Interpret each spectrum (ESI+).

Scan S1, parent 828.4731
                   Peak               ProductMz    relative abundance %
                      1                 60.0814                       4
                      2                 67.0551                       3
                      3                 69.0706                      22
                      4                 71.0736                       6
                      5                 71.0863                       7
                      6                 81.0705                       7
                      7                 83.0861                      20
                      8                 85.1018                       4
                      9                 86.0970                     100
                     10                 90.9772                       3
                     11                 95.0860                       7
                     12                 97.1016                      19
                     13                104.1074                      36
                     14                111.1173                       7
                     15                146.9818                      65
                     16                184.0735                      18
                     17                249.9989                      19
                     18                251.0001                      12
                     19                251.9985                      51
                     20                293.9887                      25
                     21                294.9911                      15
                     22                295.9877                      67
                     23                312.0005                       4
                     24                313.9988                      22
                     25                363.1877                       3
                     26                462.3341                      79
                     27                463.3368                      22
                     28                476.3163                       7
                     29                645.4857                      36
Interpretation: Small ions: 111.1173 C8H15+, 104.1074 C5H14NO+, 97.1016 C7H13+, 95.0860 C7H11+, 86.0970 C5H12N+, 83.0861 C6H11+, 81.0705 C6H9+, 71.0863 C5H11+, 69.0706 C5H9+. Often a marker: 104.1074 (choline); isomers are possible. Eluted at 62.8 min.

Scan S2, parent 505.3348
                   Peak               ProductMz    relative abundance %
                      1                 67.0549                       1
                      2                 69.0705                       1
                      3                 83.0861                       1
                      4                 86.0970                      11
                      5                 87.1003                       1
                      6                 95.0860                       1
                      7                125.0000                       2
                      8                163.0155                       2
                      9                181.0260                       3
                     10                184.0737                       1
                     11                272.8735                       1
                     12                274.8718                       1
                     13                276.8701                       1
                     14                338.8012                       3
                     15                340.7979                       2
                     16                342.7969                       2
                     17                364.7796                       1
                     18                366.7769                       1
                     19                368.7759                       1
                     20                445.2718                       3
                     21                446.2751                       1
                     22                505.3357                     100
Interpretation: Small ions: 95.0860 C7H11+, 86.0970 C5H12N+, 83.0861 C6H11+, 69.0705 C5H9+. Eluted at 62.7 min.

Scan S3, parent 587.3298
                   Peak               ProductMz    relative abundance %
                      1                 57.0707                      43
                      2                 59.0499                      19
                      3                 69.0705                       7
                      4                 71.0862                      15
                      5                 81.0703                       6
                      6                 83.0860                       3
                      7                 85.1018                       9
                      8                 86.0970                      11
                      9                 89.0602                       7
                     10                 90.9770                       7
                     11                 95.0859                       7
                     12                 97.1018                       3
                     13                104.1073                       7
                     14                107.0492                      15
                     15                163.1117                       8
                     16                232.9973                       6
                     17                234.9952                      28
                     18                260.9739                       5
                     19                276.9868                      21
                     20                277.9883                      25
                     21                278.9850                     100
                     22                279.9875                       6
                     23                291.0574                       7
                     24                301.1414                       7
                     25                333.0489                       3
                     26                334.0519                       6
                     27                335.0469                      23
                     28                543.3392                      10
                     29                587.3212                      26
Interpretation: Small ions: 107.0492 C7H7O+, 104.1073 C5H14NO+, 95.0859 C7H11+, 89.0602 C4H9O2+, 86.0970 C5H12N+, 85.1018 C6H13+, 81.0703 C6H9+, 71.0862 C5H11+, 69.0705 C5H9+, 59.0499 C3H7O+. Eluted at 62.8 min.

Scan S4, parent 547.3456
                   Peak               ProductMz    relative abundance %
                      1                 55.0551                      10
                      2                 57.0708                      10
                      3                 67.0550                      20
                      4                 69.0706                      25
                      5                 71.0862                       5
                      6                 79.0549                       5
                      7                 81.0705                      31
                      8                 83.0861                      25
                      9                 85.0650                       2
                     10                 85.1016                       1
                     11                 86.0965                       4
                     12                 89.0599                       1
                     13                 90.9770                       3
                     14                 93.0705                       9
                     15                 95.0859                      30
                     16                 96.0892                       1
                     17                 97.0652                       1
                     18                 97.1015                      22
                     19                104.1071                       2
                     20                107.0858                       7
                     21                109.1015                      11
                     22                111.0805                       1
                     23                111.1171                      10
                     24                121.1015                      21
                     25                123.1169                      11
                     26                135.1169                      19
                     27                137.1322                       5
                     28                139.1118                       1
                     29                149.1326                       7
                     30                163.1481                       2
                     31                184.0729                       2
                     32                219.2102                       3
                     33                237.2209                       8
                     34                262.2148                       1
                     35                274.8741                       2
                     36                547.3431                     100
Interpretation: Small ions: 163.1481 C12H19+, 149.1326 C11H17+, 135.1169 C10H15+, 123.1169 C9H15+, 121.1015 C9H13+, 111.1171 C8H15+, 109.1015 C8H13+, 107.0858 C8H11+, 104.1071 C5H14NO+, 97.1015 C7H13+, 95.0859 C7H11+, 93.0705 C7H9+, 86.0965 C5H12N+, 85.0650 C5H9O+, 83.0861 C6H11+, 81.0705 C6H9+, 79.0549 C6H7+, 71.0862 C5H11+, 69.0706 C5H9+, 67.0550 C5H7+. Eluted at 62.8 min.

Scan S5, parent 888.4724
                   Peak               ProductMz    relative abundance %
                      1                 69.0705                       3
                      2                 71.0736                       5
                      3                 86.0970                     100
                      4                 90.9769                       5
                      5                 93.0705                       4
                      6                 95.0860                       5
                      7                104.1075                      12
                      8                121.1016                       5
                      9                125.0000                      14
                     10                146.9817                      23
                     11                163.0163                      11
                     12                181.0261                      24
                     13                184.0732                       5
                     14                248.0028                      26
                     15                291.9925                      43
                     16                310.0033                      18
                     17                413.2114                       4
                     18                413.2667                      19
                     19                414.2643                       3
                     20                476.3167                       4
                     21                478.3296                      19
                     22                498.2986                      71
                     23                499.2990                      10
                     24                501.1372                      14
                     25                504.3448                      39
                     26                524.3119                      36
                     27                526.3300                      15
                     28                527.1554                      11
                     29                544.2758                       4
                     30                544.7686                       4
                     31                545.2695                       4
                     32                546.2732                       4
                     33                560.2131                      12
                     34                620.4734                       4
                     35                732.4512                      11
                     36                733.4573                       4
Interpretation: Small ions: 121.1016 C9H13+, 104.1075 C5H14NO+, 86.0970 C5H12N+. Eluted at 62.8 min.

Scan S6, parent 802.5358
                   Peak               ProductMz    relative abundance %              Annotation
                      1                 71.0736                       3
                      2                 81.0705                       4
                      3                 83.0863                       4                C6H11+
                      4                 86.0969                      52               C5H12N+
                      5                 95.0860                       6                C7H11+
                      6                 97.1015                       4
                      7                104.1073                       3
                      8                121.1013                       4
                      9                146.9818                     100            C2H5NaO4P+
                     10                184.0733                       5
                     11                313.2719                       4
                     12                339.2903                       6             C21H39O3+
                     13                461.2067                       4
                     14                500.3138                       3
                     15                597.4868                      10
                     16                619.4698                      81
                     17                620.4721                      17
Interpretation: Best ion formula, uncertain: C44H78NNaO8P+. Likely class: Glycerophospholipids. Eluted at 62.8 min.

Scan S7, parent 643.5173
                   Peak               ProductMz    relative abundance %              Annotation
                      1                 57.0704                       5                 C4H9+
                      2                 59.0498                       6                C3H7O+
                      3                 67.0548                       5                 C5H7+
                      4                 69.0705                       6                 C5H9+
                      5                 81.0704                       9                 C6H9+
                      6                 83.0860                       5                C6H11+
                      7                 86.0968                       5               C5H12N+
                      8                 95.0860                      10                C7H11+
                      9                109.1015                       6                C8H13+
                     10                121.1015                       4                C9H13+
                     11                256.2649                       5             C16H34NO+
                     12                262.2531                      58              C18H32N+
                     13                280.2635                      17             C18H34NO+
                     14                500.4829                     100             C34H62NO+
                     15                501.4858                      12
                     16                518.4922                      28
                     17                519.4962                       4
Interpretation: Tentatively CCCCCCCCCC=CCCC=CC(O)C(COP(=O)(O)CCN)NC(=O)CCCCCCCCCCCCCCC or a related isomer (C36H71N2O5P, [M+H]+). Likely class: Sphingolipids. Eluted at 62.8 min.
Structure candidates for C36H71N2O5P [M+H]+, most likely first: CCCCCCCCCC=CCCC=CC(O)C(COP(=O)(O)CCN)NC(=O)CCCCCCCCCCCCCCC: 0.28 | none of these: 0.72

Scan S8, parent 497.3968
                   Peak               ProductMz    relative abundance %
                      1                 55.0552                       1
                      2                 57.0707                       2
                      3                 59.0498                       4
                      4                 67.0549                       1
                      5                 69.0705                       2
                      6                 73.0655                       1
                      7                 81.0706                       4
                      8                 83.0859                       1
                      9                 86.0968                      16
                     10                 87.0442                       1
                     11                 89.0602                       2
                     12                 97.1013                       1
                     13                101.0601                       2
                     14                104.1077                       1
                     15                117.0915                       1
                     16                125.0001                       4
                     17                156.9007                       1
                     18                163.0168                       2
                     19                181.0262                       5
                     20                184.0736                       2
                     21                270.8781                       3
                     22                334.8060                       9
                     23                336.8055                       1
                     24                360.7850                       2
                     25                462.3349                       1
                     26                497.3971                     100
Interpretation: Small ions: 117.0915 C6H13O2+, 104.1077 C5H14NO+, 101.0601 C5H9O2+, 97.1013 C7H13+, 89.0602 C4H9O2+, 87.0442 C4H7O2+, 86.0968 C5H12N+, 83.0859 C6H11+, 81.0706 C6H9+, 73.0655 C4H9O+, 69.0705 C5H9+, 67.0549 C5H7+, 59.0498 C3H7O+. Often a marker: 89.0602 (polyethylene glycol unit); isomers are possible. Eluted at 62.8 min.

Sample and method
Organism or sample type: Vulcanidas insolatus
MS platform: Q Exactive
Preparation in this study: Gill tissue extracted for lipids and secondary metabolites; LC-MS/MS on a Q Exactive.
Run details: material: gill tissue
Dataset: Bathymodiolus comp
